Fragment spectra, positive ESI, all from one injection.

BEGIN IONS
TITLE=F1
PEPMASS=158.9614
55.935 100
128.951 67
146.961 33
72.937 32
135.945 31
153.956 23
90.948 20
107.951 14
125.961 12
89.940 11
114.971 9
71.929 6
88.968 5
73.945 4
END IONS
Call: Reads as inorganic or metal-containing ion. (p = 0.80). Retention time: 3.7 min.

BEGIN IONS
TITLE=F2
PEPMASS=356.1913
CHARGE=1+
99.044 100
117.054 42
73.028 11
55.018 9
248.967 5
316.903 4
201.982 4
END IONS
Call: [M+NH4]+ of C14H26O9; best candidate, uncertain: O=C(O)CCOCCOCCOCCOCCOCCC(=O)O. Likely class: Carboxylic acids and derivatives. (p = 0.51). Retention time: 3.8 min.
Peaks:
117.054 C5H9O3+
99.044 C5H7O2+
73.028 C3H5O2+
55.018 C3H3O+
Structure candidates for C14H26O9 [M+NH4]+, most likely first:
O=C(O)CCOCCOCCOCCOCCOCCC(=O)O: 0.51
other: 0.49

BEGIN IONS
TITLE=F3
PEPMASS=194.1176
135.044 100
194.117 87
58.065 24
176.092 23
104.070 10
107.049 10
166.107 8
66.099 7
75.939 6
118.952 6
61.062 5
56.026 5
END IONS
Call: [M]+ of C11H16NO2; best candidate, uncertain: (4-carboxyphenyl)methyl-trimethylazanium, C[N+](C)(C)Cc1ccc(C(=O)O)cc1. (p = 0.54). Retention time: 3.9 min.
Peaks:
194.117 precursor
135.044 C8H7O2+ (loss of C3H9N)
107.049 C7H7O+ (loss of C4H9NO)
104.070 C4H10NO2+ (loss of C7H6)
58.065 C3H8N+
Structure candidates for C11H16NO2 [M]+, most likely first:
(4-carboxyphenyl)methyl-trimethylazanium, C[N+](C)(C)Cc1ccc(C(=O)O)cc1: 0.54
(3-carboxyphenyl)methyl-trimethylazanium, C[N+](C)(C)Cc1cccc(C(=O)O)c1: 0.06
other: 0.40

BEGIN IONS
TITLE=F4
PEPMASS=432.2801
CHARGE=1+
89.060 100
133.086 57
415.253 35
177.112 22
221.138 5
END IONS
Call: [M+NH4]+ of C18H38O10, probably Nonaethylene glycol, OCCOCCOCCOCCOCCOCCOCCOCCOCCO. (p = 0.88). Retention time: 3.9 min.
Peaks:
415.253 C18H39O10+ (loss of NH3)
221.138 C10H21O5+ (piece *CCOCCOCCOCCOCCO)
177.112 C8H17O4+ (piece *CCOCCOCCOCCO)
133.086 C6H13O3+ (piece *CCOCCOCCO)
89.060 C4H9O2+ (piece *CCOCCO)
Structure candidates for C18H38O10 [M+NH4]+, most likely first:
Nonaethylene glycol, OCCOCCOCCOCCOCCOCCOCCOCCOCCO: 0.88
other: 0.12

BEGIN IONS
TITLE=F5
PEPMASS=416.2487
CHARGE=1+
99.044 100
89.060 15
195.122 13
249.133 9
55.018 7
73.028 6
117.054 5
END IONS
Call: Ion C17H38NO10+, likely [M+NH4]+ of C17H34O10; structure open. (p = 0.89). Retention time: 3.9 min.
Peaks:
195.122 C8H19O5+
117.054 C5H9O3+
99.044 C5H7O2+
89.060 C4H9O2+
73.028 C3H5O2+
55.018 C3H3O+
Structure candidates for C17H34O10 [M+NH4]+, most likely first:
O=C(O)CCOCCOCCOCCOCCOCCOCCOCCO: 0.26
O=C(CCOCCOCCOCCOCCOCCOCCO)OCCO (in silico): 0.05
O=C(CCOCCOCCOCCOCCO)OCCOCCOCCO (in silico): 0.03
other: 0.66

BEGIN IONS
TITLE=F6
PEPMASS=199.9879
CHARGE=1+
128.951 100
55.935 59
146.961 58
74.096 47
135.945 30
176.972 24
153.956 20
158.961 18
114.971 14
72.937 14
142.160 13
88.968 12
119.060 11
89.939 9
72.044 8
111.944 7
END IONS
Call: Reads as inorganic or metal-containing ion. (p = 0.80). Retention time: 4.0 min.

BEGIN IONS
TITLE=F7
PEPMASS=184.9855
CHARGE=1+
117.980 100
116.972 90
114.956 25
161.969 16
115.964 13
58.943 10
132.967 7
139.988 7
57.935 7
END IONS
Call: Reads as inorganic or metal-containing ion. (p = 0.80). Retention time: 4.1 min.

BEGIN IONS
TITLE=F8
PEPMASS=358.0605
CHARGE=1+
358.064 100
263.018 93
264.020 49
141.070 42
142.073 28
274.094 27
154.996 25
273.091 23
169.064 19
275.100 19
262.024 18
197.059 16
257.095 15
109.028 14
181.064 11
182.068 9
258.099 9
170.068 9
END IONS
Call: Reads as metal adduct ion. (p = 0.66). Retention time: 4.3 min.

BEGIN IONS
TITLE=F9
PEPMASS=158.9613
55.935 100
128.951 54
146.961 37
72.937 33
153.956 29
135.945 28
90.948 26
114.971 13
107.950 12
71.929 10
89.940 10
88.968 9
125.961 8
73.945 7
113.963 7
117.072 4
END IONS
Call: Reads as inorganic or metal-containing ion. (p = 0.80). Retention time: 4.4 min.

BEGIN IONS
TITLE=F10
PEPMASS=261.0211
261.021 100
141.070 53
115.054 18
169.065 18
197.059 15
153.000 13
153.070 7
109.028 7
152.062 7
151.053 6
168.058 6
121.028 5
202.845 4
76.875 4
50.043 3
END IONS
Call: Ion C13H9O4S+, likely [M+H]+ of C13H8O4S; structure open. (p = 0.82). Retention time: 4.4 min.
Peaks:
261.021 precursor
197.059 C13H9O2+ (loss of O2S)
169.065 C12H9O+ (loss of CO3S)
153.070 C12H9+
153.000 C7H5O2S+
152.062 C12H8+•
151.053 C12H7+
141.070 C11H9+
121.028 C7H5O2+
115.054 C9H7+
109.028 C6H5O2+
Structure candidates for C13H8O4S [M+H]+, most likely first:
O=C1Oc2ccccc2S(=O)(=O)c2ccccc21 (in silico): 0.07
3-hydroxy-10,10-dioxothioxanthen-9-one, O=C1c2ccccc2S(=O)(=O)c2cc(O)ccc21: 0.06
O=C1c2ccccc2OS(=O)(=O)c2ccccc21 (in silico): 0.05
10,10-dioxophenoxathiine-3-carbaldehyde, O=Cc1ccc2c(c1)Oc1ccccc1S2(=O)=O: 0.03
other: 0.79

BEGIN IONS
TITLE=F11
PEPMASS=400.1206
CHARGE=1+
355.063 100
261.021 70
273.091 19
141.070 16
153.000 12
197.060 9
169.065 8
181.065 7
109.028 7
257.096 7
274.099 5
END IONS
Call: Best ion formula, uncertain: C21H22NO5S+. (p = 0.77). Retention time: 4.4 min.
Peaks:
355.063 C19H15O5S+ (loss of C2H7N)
273.091 C19H13O2+
261.021 C13H9O4S+
257.096 C19H13O+
197.060 C13H9O2+
181.065 C13H9O+
169.065 C12H9O+
153.000 C7H5O2S+
141.070 C11H9+
109.028 C6H5O2+

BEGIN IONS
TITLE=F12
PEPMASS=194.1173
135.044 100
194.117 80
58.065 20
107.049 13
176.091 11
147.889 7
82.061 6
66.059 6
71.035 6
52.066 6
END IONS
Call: [M]+ of C11H16NO2; best candidate, uncertain: (4-carboxyphenyl)methyl-trimethylazanium, C[N+](C)(C)Cc1ccc(C(=O)O)cc1. (p = 0.56). Retention time: 4.4 min.
Peaks:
194.117 precursor
135.044 C8H7O2+ (loss of C3H9N)
107.049 C7H7O+ (loss of C4H9NO)
58.065 C3H8N+
Structure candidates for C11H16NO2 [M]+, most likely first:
(4-carboxyphenyl)methyl-trimethylazanium, C[N+](C)(C)Cc1ccc(C(=O)O)cc1: 0.56
(3-carboxyphenyl)methyl-trimethylazanium, C[N+](C)(C)Cc1cccc(C(=O)O)c1: 0.06
other: 0.38

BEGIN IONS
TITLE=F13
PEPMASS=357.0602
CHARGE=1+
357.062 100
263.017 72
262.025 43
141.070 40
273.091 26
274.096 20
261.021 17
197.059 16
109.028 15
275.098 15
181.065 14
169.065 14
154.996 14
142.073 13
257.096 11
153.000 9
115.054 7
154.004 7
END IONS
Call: Probably not a sample metabolite as such: calcium adduct ion, CaC13H16N3O5Na+. (p = 0.52). Retention time: 4.4 min.

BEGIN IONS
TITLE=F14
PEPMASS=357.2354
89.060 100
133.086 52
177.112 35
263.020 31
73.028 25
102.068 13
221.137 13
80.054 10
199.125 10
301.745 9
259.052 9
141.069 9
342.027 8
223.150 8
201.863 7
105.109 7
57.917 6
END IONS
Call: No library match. Formula: undetermined. Fragments with one fitting formula: 89.060 C4H9O2+, 73.028 C3H5O2+. Commonly read as 89.060 (polyethylene glycol unit), though other structures fit. Retention time: 4.5 min.

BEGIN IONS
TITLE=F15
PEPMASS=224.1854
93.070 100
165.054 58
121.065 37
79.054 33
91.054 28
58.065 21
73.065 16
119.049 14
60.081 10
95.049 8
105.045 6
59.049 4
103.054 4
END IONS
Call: Best ion formula, uncertain: C10H26NO4+. (p = 0.65). Retention time: 4.5 min.
Peaks:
95.049 C6H7O+
93.070 C7H9+
91.054 C7H7+
79.054 C6H7+
73.065 C4H9O+
59.049 C3H7O+

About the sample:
MS platform: Q Exactive
Run type: blank
Data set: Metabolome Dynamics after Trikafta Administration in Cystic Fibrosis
